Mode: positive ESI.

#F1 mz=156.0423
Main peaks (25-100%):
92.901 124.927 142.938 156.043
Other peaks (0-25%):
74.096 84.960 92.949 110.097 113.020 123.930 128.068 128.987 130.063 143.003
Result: No confident match or formula. The spectrum may be mixed. Retention time: 338 s. Collision energy 32.

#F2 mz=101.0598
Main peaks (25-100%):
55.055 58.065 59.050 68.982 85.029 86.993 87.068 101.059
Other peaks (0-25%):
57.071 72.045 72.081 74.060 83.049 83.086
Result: Tentatively Acetylacetone, CC(=O)CC(C)=O (C5H8O2, [M+H]+). The spectrum may be mixed. Retention time: 338 s. Collision energy 32.

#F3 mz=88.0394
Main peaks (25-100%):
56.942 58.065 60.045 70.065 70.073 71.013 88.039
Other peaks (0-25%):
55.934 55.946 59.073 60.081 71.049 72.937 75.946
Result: C3H6NO2+; most likely C3H5NO2 as [M+H]+. No structure assigned. The spectrum may be mixed. Retention time: 338 s. Collision energy 32.

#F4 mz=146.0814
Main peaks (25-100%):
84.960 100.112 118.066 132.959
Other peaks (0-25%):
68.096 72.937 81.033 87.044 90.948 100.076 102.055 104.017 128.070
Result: Tentative composition C6H12NO3+. The spectrum may be mixed. Retention time: 338 s. Collision energy 32.

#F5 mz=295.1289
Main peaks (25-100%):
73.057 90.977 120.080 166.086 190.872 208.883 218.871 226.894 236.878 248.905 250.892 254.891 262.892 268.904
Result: Composition C14H19N2O5+; not identified further. Some main peaks are unassigned, so the spectrum may be mixed. The spectrum may be mixed. Retention time: 339 s. Collision energy 32.

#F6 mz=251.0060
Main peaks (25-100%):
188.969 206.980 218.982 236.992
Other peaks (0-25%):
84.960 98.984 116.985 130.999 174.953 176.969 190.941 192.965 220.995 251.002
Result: Reads as inorganic or metal-containing ion. Retention time: 339 s. Collision energy 32.

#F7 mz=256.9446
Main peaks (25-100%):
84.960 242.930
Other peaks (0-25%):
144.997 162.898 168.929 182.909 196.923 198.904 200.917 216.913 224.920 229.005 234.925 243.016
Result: Reads as inorganic or metal-containing ion. Retention time: 339 s. Collision energy 32.

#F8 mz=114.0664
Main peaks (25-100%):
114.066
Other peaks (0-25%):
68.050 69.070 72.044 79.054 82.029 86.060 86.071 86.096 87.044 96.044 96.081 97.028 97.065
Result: Composition C4H8N3O+; not identified further. A better scan would help confirm this. The spectrum may be mixed. Retention time: 339 s. Collision energy 32.

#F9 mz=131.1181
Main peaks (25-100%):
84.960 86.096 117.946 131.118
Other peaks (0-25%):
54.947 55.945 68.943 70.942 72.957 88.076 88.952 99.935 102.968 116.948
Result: Reads as inorganic or metal-containing ion. The spectrum may be mixed. Retention time: 339 s. Collision energy 32.

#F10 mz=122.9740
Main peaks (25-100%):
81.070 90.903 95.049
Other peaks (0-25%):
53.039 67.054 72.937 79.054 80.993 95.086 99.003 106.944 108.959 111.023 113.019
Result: No annotation. The spectrum may be mixed. Retention time: 339 s. Collision energy 32.

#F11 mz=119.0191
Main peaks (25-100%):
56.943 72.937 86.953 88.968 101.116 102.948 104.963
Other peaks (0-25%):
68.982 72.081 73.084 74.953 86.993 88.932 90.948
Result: Reads as inorganic or metal-containing ion. The spectrum may be mixed. Retention time: 339 s. Collision energy 32.

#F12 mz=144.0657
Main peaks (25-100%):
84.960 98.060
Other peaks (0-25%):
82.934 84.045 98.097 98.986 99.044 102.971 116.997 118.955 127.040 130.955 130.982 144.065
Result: Tentative composition C6H10NO3+. Another ion of the same compound would help confirm this. Some main peaks are unassigned, so the spectrum may be mixed. The spectrum may be mixed. Retention time: 339 s. Collision energy 32.

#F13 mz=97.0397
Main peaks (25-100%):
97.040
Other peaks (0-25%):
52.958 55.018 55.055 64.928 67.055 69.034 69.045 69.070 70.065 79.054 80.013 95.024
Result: C4H5N2O+; most likely C4H4N2O as [M+H]+. No structure assigned. The spectrum may be mixed. Retention time: 339 s. Collision energy 32.

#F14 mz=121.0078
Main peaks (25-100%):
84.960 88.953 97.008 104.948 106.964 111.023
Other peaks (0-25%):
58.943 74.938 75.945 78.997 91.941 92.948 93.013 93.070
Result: Reads as inorganic or metal-containing ion. The spectrum may be mixed. Retention time: 340 s. Collision energy 32.

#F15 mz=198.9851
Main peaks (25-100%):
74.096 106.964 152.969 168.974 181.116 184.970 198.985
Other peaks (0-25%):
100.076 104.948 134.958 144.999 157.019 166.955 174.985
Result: Reads as inorganic or metal-containing ion. The spectrum may be mixed. Retention time: 340 s. Collision energy 32.

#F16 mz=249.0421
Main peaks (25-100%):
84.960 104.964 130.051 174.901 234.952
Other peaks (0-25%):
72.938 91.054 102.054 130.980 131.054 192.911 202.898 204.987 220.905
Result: Reads as inorganic or metal-containing ion. The spectrum may be mixed. Retention time: 340 s. Collision energy 32.

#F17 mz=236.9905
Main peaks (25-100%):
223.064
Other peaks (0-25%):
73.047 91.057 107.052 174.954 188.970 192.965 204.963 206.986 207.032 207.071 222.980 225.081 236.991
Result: Reads as siloxane background ion. The spectrum may be mixed. Retention time: 340 s. Collision energy 32.

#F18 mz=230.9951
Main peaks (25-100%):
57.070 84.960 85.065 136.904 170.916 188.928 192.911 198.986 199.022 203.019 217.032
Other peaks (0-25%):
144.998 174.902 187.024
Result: No annotation. The spectrum may be mixed. Retention time: 340 s. Collision energy 32.

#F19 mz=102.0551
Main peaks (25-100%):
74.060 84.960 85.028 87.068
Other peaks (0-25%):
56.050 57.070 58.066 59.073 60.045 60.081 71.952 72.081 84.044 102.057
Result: C4H8NO2+; most likely C4H7NO2 as [M+H]+. No structure assigned. The spectrum may be mixed. Retention time: 341 s. Collision energy 32.

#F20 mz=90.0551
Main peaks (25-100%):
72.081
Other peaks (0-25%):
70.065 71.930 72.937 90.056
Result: Tentative composition C3H8NO2+. Some main peaks are unassigned, so the spectrum may be mixed. The spectrum may be mixed. Retention time: 341 s. Collision energy 32.

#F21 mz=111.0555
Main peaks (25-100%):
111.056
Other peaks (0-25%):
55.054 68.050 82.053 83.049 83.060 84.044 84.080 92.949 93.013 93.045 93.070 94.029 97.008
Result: C5H7N2O+; most likely C5H6N2O as [M+H]+. No structure assigned. The spectrum may be mixed. Retention time: 341 s. Collision energy 32.
Chance of each structure for C5H6N2O [M+H]+: Imidazole-4-acetaldehyde, O=CCc1c[nH]cn1 25%; other 75%
Fragment ions: 55.054 = C4H7+ (loss of CN2O); 68.050 = C4H6N+ (loss of HNCO); 83.060 = C4H7N2+ (loss of CO); 84.044 = C4H6NO+ (loss of HCN); 93.045 = C5H5N2+ (loss of H2O); 94.029 = C5H4NO+ (loss of NH3); 111.056 = precursor

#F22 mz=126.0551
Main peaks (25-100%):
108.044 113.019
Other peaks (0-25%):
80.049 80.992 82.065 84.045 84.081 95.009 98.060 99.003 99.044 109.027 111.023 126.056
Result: Tentative composition C6H8NO2+. Some main peaks are unassigned, so the spectrum may be mixed. The spectrum may be mixed. Retention time: 341 s. Collision energy 32.

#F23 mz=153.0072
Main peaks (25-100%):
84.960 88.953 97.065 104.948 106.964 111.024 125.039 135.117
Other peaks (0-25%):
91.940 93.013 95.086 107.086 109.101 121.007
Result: Unassigned. The spectrum may be mixed. Retention time: 341 s. Collision energy 32.

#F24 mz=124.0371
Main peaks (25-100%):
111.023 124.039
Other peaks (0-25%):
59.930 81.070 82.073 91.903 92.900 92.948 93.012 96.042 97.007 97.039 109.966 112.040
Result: No confident match or formula. The spectrum may be mixed. Retention time: 341 s. Collision energy 32.

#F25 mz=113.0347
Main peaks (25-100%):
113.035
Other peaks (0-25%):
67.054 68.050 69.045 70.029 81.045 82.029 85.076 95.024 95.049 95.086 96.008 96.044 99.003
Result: Likely Uracil, O=c1cc[nH]c(=O)[nH]1 or a close isomer (C4H4N2O2, [M+H]+). Likely class: Diazines. The spectrum may be mixed. Retention time: 342 s. Collision energy 32.
Chance of each structure for C4H4N2O2 [M+H]+: Uracil, O=c1cc[nH]c(=O)[nH]1 39%; other 61%
Fragment ions: 69.045 = C3H5N2+ (loss of CO2); 70.029 = C3H4NO+ (loss of HNCO); 95.024 = C4H3N2O+ (loss of H2O); 96.008 = C4H2NO2+ (loss of NH3); 113.035 = precursor

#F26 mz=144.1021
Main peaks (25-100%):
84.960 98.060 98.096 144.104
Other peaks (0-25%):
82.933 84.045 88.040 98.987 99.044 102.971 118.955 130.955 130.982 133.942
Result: Composition C7H14NO2+; not identified further. The spectrum may be mixed. Retention time: 342 s. Collision energy 32.

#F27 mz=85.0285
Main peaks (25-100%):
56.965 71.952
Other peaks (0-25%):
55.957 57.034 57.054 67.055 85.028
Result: Tentative composition C4H5O2+. Another ion of the same compound would help confirm this. The spectrum may be mixed. Retention time: 342 s. Collision energy 32.

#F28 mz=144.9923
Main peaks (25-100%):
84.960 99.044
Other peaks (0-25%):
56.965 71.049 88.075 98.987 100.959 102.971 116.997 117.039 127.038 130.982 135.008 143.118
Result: Reads as inorganic or metal-containing ion. A better scan would help confirm this. The spectrum may be mixed. Retention time: 342 s. Collision energy 32.

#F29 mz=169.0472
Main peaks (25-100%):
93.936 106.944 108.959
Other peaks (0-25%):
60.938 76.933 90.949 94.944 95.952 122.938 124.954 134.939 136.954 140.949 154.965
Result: Composition C6H10NaO4+; not identified further. Another ion of the same compound would help confirm this. Some main peaks are unassigned, so the spectrum may be mixed. The spectrum may be mixed. Retention time: 342 s. Collision energy 32.

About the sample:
Organism: Homo sapiens
MS platform: Thermo Q Exactive HF-X Orbitrap
Study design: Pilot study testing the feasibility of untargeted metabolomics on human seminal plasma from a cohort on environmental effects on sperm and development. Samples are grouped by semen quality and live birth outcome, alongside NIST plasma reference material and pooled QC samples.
Material: NIST SRM 1950 blood plasma
Run type: standard
Sample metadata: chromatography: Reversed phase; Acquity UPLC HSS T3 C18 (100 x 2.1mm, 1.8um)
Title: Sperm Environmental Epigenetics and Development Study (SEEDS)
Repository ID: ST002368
